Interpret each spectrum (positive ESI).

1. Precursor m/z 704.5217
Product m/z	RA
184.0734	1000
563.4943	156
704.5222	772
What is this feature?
[M+H]+ of PC 30:1, C38H74NO8P.
Annotated peaks: 184.0734 = C5H15NO4P+; 704.5222 = precursor

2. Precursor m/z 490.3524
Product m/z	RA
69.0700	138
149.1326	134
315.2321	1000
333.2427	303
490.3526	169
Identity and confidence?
Ion formula probably C29H48NO5+.
Annotated peaks: 69.0700 = C5H9+; 149.1326 = C11H17+; 315.2321 = C21H31O2+ loss of C8H17NO3; 333.2427 = C21H33O3+ loss of C8H15NO2; 490.3526 = precursor

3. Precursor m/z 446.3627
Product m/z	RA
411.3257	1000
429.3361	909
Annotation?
Composition C28H48NO3+; not identified further.
Annotated peaks: 411.3257 = C28H43O2+ loss of H2O + NH3; 429.3361 = C28H45O3+ loss of NH3

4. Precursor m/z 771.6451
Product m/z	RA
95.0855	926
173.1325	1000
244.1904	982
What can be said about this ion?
Ion formula probably C44H87N2O8+.
Annotated peaks: 95.0855 = C7H11+; 173.1325 = C13H17+; 244.1904 = C13H26NO3+
Possible structures for C44H83NO8 [M+NH4]+ (probability): CCCCCCCCCCCCCCCCCC(=O)OCC(COC(=O)C(N)CCC(=O)O)OC(=O)CCCCCCCCCCCCCCCCC (22%); something else (78%)

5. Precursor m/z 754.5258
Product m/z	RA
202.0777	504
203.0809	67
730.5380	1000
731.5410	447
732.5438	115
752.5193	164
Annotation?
Ion formula probably C40H76NNaO8P+. What was isolated is the M+2 isotope of that ion.

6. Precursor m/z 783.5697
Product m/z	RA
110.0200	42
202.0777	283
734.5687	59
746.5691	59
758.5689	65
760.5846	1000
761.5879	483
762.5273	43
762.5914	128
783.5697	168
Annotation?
Ion formula probably C42H82NNaO8P+. What was isolated is the M+1 isotope of that ion.

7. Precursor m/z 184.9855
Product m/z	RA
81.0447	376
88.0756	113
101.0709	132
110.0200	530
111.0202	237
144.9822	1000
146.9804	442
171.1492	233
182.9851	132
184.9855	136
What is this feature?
No confident match or formula.

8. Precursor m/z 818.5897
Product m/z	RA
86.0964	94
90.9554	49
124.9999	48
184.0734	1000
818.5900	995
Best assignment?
Probably PC 36:2;O2, C44H84NO10P, as [M+H]+.
Annotated peaks: 86.0964 = C5H12N+; 124.9999 = C2H6O4P+; 184.0734 = C5H15NO4P+; 818.5900 = precursor

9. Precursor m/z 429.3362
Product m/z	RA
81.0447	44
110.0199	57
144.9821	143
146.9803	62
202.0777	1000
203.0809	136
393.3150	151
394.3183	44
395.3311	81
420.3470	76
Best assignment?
Ion formula probably C28H45O3+.

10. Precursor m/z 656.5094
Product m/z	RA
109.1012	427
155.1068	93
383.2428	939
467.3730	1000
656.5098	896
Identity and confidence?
Ion formula probably C37H70NO8+.
Annotated peaks: 109.1012 = C8H13+; 155.1068 = C9H15O2+; 383.2428 = C21H35O6+; 467.3730 = C28H51O5+ loss of C9H19NO3; 656.5098 = precursor

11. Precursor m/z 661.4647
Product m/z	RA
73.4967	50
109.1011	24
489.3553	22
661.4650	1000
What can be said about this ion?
Composition C37H66NaO8+; not identified further. This ion alone may not settle the call.

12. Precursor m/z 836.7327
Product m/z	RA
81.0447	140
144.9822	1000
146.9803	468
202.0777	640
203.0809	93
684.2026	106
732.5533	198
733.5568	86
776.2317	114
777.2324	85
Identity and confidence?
Small ions: 81.0447 C4H5N2+.

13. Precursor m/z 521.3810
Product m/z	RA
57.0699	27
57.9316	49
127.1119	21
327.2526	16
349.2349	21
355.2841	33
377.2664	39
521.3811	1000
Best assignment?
Composition C29H54NaO6+; not identified further.
Annotated peaks: 57.0699 = C4H9+; 127.1119 = C8H15O+; 327.2526 = C19H35O4+ loss of C10H19NaO2; 349.2349 = C19H34NaO4+ loss of C10H20O2; 355.2841 = C21H39O4+ loss of C8H15NaO2; 377.2664 = C21H38NaO4+ loss of C8H16O2; 521.3811 = precursor

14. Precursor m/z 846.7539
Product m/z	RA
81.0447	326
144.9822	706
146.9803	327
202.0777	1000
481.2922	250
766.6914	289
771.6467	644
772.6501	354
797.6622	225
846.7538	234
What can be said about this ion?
Ion formula probably C53H100NO6+. This ion alone may not settle the call.

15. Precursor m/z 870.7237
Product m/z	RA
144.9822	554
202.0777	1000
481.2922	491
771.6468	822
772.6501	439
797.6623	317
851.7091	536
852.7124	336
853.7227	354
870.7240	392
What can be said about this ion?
Neutral losses: H2O to 852.7124.

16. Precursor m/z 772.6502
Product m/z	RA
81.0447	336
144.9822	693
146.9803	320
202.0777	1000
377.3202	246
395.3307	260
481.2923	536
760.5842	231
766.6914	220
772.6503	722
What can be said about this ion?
Ion formula probably C47H88NaO6+. What was isolated is the M+1 isotope of that ion.

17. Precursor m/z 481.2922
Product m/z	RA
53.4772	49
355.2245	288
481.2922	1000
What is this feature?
Ion formula probably C28H42NaO5+. This scan alone may not settle the call.
Annotated peaks: 355.2245 = C21H32NaO3+ loss of C7H10O2; 481.2922 = precursor

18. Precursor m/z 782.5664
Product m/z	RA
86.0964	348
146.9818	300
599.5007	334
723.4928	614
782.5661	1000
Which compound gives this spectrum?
Probably PC 34:1, C42H82NO8P, as [M+Na]+.
Annotated peaks: 86.0964 = C5H12N+; 146.9818 = C2H5NaO4P+; 599.5007 = C37H68NaO4+ loss of C5H14NO4P; 723.4928 = C39H73NaO8P+ loss of C3H9N; 782.5661 = precursor

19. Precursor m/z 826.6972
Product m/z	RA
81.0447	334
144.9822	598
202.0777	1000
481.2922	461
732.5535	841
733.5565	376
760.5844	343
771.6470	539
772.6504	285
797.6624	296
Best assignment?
Small ions: 81.0447 C4H5N2+.

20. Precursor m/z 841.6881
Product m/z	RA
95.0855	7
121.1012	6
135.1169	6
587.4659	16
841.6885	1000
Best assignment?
Ion formula probably C51H94NaO7+.
Annotated peaks: 95.0855 = C7H11+; 121.1012 = C9H13+; 135.1169 = C10H15+; 841.6885 = precursor

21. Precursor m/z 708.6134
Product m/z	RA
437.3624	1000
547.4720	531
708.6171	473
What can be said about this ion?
Ion formula probably C43H82NO6+.
Annotated peaks: 437.3624 = C27H49O4+; 547.4720 = C35H63O4+ loss of C8H19NO2; 708.6171 = precursor

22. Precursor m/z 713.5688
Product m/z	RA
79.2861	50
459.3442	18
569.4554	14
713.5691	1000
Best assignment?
Ion formula probably C43H78NaO6+. This ion alone may not settle the call.

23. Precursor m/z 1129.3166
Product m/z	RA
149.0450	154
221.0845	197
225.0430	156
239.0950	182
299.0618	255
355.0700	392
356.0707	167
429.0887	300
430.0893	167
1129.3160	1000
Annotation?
Small ions: 149.0450 C5H9O5+.

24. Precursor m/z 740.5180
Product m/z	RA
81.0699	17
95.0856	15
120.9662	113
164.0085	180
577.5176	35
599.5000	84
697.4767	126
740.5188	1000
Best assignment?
Likely formula C39H76NO8P ([M+Na]+, ion C39H76NNaO8P+).
Annotated peaks: 81.0699 = C6H9+; 95.0856 = C7H11+; 164.0085 = C2H8NNaO4P+; 599.5000 = C37H68NaO4+ loss of C2H8NO4P; 697.4767 = C37H71NaO8P+ loss of C2H5N; 740.5188 = precursor

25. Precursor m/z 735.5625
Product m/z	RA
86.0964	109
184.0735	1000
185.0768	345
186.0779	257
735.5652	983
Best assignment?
A weak lead: PE 34:1, C39H76NO8P, [M+NH4]+. This ion alone may not settle the call.
Annotated peaks: 86.0964 = C5H12N+; 184.0735 = C5H15NO4P+; 735.5652 = precursor
